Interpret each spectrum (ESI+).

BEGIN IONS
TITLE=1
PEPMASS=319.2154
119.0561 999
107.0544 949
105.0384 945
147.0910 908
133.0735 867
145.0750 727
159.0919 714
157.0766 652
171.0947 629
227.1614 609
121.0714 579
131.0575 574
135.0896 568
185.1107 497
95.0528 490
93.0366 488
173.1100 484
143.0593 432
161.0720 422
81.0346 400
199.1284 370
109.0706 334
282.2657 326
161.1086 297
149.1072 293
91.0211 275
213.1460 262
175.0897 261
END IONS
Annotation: By mass alone: 149.1072 C9H13N2+. RT 284 s.

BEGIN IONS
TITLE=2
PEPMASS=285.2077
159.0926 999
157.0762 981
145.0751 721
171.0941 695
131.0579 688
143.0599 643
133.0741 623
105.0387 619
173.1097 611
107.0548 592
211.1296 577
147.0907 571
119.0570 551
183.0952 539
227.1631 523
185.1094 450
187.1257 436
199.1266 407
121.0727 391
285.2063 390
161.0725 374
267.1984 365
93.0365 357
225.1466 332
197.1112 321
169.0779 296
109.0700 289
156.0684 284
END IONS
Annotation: By mass alone: 143.0599 C9H7N2+. RT 270 s.

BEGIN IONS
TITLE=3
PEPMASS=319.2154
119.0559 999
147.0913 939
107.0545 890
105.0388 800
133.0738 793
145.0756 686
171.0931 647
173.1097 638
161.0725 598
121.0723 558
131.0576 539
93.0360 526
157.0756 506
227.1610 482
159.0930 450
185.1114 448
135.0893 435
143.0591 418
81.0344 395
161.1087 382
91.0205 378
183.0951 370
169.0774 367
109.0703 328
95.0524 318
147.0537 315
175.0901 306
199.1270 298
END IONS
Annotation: By mass alone: 145.0756 C9H9N2+. RT 272 s.

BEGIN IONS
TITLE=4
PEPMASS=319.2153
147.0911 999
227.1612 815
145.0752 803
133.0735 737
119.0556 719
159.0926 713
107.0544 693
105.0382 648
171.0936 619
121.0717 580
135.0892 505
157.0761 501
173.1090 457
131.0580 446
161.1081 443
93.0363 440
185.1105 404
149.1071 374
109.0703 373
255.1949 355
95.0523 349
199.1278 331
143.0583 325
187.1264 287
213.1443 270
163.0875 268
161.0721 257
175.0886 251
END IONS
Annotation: By mass alone: 149.1071 C9H13N2+. RT 274 s.

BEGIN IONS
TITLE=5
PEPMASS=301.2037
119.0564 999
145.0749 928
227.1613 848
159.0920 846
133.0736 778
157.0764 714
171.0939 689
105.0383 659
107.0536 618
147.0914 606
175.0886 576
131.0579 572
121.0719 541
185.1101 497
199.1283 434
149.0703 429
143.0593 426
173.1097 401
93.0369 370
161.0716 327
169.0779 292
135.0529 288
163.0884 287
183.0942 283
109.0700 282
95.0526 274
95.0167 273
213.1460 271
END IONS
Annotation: Unknown. RT 275 s.

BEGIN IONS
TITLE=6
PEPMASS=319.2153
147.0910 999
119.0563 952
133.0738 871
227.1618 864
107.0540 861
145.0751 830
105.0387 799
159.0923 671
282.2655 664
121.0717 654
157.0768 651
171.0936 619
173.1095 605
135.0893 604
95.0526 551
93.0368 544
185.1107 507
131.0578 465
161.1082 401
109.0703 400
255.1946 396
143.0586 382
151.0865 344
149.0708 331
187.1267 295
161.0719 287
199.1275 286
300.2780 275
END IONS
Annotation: Unassigned. RT 282 s.

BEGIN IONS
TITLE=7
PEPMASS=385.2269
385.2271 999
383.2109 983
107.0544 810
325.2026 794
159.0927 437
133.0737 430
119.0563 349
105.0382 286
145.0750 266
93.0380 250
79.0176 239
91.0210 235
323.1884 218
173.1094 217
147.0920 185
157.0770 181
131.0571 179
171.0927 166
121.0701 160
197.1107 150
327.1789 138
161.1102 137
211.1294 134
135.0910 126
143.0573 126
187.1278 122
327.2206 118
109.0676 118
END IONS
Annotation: By mass alone: 79.0176 C5H3O+. RT 283 s.

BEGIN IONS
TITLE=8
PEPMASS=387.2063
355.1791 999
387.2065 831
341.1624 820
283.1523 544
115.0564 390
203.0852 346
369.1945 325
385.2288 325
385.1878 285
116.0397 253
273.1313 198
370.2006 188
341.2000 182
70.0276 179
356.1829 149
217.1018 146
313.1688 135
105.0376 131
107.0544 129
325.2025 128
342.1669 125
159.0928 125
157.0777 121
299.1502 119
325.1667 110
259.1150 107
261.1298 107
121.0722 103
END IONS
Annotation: Neutral losses: H2O to 369.1945, CH4O to 355.1791, CH2O2 to 341.2000. RT 268 s.

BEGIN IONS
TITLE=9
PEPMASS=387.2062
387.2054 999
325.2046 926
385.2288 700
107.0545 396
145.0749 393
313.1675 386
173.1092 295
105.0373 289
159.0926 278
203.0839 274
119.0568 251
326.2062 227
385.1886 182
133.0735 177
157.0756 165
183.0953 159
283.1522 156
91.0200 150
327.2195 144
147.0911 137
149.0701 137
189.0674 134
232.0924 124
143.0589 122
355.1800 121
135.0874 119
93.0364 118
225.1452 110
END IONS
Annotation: Neutral losses: CH4O to 355.1800. RT 273 s.

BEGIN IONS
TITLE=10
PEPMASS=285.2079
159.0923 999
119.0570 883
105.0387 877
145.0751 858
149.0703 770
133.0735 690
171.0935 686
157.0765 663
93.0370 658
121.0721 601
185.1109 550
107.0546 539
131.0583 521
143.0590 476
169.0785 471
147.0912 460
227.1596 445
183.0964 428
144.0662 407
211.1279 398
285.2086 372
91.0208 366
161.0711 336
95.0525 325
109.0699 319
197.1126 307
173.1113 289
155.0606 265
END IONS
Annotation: By mass alone: 155.0606 C10H7N2+. RT 278 s.

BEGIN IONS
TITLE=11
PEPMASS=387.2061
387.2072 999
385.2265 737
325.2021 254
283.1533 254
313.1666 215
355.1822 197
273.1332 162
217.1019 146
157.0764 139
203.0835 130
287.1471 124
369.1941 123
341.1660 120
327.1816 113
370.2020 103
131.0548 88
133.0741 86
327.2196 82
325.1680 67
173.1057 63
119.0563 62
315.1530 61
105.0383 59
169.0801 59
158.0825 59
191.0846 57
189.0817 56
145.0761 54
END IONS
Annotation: Neutral losses: H2O to 369.1941. By mass alone: 145.0761 C9H9N2+. RT 272 s.

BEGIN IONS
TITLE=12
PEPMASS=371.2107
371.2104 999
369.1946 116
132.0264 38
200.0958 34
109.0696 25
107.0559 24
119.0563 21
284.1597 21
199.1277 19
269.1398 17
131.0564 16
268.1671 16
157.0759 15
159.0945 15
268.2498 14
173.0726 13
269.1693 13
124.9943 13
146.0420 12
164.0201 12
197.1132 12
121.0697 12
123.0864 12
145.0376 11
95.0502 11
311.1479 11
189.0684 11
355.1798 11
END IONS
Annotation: Best ion formula, uncertain: C23H28N2NaO+. This scan alone may not settle the call. RT 271 s.

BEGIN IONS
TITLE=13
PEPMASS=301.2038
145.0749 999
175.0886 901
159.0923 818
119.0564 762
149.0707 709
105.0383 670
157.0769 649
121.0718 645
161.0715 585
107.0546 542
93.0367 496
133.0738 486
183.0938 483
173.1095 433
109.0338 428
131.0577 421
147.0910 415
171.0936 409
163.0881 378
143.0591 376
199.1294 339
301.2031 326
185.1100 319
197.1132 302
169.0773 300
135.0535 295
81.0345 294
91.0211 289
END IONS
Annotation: No annotation. RT 266 s.

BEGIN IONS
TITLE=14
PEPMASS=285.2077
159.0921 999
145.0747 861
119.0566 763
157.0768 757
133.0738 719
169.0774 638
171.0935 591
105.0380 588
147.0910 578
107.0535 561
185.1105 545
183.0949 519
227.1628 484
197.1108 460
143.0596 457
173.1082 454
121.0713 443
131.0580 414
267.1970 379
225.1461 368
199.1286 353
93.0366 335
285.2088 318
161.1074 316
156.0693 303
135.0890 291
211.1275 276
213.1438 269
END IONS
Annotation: Neutral losses: H2O to 267.1970. By mass alone: 161.1074 C10H13N2+. RT 283 s.

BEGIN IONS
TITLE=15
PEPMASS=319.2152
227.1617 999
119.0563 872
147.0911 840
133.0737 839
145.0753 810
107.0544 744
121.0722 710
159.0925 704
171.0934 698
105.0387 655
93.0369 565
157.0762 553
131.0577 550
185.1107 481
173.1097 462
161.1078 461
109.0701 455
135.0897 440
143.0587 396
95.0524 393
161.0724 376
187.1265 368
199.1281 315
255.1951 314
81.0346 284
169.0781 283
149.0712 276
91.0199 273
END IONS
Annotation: By mass alone: 161.1078 C10H13N2+. RT 276 s.

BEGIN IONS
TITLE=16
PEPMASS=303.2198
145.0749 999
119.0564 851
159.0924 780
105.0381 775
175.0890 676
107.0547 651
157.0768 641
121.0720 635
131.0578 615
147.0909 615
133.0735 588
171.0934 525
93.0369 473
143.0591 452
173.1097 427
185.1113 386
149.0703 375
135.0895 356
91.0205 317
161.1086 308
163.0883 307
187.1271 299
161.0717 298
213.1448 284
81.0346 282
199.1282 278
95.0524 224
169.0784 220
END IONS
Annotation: No confident match or formula. RT 271 s.

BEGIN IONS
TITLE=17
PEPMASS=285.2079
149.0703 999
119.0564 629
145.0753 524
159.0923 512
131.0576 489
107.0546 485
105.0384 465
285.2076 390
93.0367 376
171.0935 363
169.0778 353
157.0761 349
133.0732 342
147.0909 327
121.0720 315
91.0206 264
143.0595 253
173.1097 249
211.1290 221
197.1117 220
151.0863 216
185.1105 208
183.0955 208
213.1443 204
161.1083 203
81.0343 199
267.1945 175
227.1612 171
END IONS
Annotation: Not annotated. RT 275 s.

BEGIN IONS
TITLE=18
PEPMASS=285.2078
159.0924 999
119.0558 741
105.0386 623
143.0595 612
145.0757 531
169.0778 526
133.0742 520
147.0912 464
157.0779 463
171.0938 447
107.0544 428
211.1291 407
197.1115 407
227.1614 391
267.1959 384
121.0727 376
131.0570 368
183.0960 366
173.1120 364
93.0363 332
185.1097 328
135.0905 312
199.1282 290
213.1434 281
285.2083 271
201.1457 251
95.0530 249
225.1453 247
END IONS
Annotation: Neutral losses: H2O to 267.1959. By mass alone: 145.0757 C9H9N2+. RT 269 s.

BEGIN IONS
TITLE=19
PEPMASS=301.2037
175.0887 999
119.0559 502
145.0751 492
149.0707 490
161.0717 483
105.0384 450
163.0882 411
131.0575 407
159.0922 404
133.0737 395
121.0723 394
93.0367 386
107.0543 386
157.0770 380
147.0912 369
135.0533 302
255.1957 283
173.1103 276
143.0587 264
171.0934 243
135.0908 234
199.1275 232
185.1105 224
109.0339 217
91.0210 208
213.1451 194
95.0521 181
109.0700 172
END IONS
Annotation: No confident match or formula. RT 272 s.

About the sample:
Sample origin: Sarcophyton glaucum
Instrument: maXis
Run details: extract: dichloromethane-methanol (1:1); material: soft coral crude extract; setting: Short Drop-Off, outer slope; strain: S. glaucum clade D; method: C18 reverse phase, ESI positive, maXis; latitude and longitude as deposited: 7.26 N, 134.52 E
Title: Sarcophyton coral samples from Palau
Repository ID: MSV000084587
